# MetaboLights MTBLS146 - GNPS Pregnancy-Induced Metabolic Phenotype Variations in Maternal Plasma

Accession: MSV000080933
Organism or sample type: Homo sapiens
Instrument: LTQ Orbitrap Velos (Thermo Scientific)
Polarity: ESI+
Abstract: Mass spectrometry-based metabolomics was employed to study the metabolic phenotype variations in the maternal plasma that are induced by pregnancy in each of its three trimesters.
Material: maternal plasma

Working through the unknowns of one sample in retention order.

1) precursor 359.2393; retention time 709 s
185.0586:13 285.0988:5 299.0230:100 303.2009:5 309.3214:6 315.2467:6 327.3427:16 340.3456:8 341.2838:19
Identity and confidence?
Likely siloxane background ion. This scan alone may not settle the call.

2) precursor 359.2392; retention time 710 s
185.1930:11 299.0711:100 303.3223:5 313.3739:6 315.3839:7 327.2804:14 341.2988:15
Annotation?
Likely siloxane background ion. This scan alone may not settle the call.

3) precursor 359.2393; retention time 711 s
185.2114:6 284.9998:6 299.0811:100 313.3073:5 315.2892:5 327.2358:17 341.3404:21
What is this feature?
Likely siloxane background ion. This scan alone may not settle the call.

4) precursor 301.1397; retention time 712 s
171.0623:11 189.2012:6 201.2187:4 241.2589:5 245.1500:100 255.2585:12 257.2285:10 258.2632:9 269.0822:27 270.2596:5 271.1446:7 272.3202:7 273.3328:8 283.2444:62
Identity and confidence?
Tentative composition C16H22NaO4+. This ion alone may not settle the call.
Assigned peaks: 171.0623: C6H12NaO4+; 245.1500: C14H22NaO2+

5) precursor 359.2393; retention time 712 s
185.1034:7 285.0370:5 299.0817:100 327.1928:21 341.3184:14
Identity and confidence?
Likely siloxane background ion. This scan alone may not settle the call.

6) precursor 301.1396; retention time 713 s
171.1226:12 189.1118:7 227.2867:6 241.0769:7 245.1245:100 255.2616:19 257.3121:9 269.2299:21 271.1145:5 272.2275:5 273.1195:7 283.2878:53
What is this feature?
Tentative composition C16H22NaO4+. This ion alone may not settle the call. Much of the strong signal is not assigned to this ion.

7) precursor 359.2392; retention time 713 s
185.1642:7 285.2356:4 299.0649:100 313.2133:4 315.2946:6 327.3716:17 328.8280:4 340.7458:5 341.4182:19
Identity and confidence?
Likely siloxane background ion. This scan alone may not settle the call.

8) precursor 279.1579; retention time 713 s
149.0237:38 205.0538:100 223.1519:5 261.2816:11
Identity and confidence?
The ion is C16H23O4+. This scan alone may not settle the call. Much of the strong signal is not assigned to this ion.

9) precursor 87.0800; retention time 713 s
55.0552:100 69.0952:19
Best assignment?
Tentative composition C5H11O+. This scan alone may not settle the call.
Structure candidates for C5H10O [M+H]+, most likely first: Isovaleraldehyde, CC(C)CC=O, p=0.18; 2-methylbutanal, CCC(C)C=O, p=0.05; 2-Pentanone, CCCC(C)=O, p=0.04; not listed, p=0.73
Assigned peaks: 55.0552: C4H7+

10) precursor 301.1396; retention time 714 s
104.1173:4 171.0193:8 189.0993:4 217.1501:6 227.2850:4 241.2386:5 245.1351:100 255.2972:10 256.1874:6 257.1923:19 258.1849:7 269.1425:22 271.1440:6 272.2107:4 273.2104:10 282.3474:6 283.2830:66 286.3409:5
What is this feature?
Tentative composition C16H22NaO4+. This ion alone may not settle the call. Much of the strong signal is not assigned to this ion.

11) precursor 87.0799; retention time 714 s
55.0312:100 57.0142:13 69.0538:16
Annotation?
Tentative composition C5H11O+. This scan alone may not settle the call. Much of the strong signal is not assigned to this ion.

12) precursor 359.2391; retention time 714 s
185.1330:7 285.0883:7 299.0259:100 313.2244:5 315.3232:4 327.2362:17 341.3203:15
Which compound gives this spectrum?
Likely siloxane background ion. This scan alone may not settle the call.

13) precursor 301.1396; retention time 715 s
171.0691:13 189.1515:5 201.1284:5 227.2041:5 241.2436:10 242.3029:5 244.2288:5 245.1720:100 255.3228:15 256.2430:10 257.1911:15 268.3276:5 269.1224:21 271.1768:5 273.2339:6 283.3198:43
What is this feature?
Tentative composition C16H22NaO4+. This ion alone may not settle the call. Much of the strong signal is not assigned to this ion.

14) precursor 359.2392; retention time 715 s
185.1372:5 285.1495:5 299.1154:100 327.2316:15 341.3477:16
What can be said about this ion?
Likely siloxane background ion. This scan alone may not settle the call.

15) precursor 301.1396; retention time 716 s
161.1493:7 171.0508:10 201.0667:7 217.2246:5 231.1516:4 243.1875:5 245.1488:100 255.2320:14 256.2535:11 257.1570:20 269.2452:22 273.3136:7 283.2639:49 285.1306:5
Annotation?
The ion is C16H22NaO4+. This ion alone may not settle the call. Much of the strong signal is not assigned to this ion.

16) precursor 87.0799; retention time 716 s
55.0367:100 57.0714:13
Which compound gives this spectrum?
Tentative composition C5H11O+. This scan alone may not settle the call. Much of the strong signal is not assigned to this ion.
